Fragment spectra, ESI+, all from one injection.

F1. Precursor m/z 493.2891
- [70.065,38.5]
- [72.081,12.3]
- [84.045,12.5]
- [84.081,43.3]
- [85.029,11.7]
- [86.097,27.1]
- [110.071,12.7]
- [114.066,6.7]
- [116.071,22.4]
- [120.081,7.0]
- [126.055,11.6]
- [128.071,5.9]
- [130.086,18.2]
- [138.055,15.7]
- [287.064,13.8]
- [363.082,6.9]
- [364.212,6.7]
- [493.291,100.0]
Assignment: Small ions: 120.081 C8H10N+, 116.071 C5H10NO2+, 86.097 C5H12N+, 85.029 C4H5O2+, 84.081 C5H10N+, 84.045 C4H6NO+, 72.081 C4H10N+, 70.065 C4H8N+. Possible markers: 120.081 (phenylalanine immonium), 86.097 (leucine or isoleucine immonium), 84.081 (lysine or pipecolate immonium). No confident formula. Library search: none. Eluted at 1.5 min.

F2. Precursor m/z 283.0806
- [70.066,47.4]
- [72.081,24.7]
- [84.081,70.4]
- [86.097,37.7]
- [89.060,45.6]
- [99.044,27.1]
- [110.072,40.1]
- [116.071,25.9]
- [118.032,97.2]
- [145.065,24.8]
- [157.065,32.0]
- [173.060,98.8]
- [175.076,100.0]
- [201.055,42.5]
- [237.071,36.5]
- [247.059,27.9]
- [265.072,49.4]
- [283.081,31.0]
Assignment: Mass differences fit 2 H2O to 247.059. Small ions: 116.071 C5H10NO2+, 89.060 C4H9O2+, 72.081 C4H10N+, 70.066 C4H8N+. Possible markers: 89.060 (polyethylene glycol unit), 70.066 (proline immonium). No confident formula. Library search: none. Eluted at 1.5 min.

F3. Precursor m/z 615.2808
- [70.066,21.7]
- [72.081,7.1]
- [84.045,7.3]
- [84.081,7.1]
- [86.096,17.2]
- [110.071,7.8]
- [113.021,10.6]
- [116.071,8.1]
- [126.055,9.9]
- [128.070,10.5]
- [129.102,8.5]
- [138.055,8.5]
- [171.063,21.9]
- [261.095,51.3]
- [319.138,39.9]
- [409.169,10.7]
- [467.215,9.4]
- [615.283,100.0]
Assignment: Small ions: 116.071 C5H10NO2+, 86.096 C5H12N+, 84.081 C5H10N+, 84.045 C4H6NO+, 72.081 C4H10N+, 70.066 C4H8N+. Possible markers: 86.096 (leucine or isoleucine immonium), 70.066 (proline immonium). No confident formula. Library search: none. Eluted at 1.5 min.

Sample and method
Species: Mus musculus
MS platform: Q Exactive
Preparation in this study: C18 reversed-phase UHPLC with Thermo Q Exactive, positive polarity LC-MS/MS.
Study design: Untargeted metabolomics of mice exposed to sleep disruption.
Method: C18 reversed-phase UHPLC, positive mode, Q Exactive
Treatment: sleep disruption (group not specified)
Strain: C57BL/6N
Dataset: ONR MouseStudy
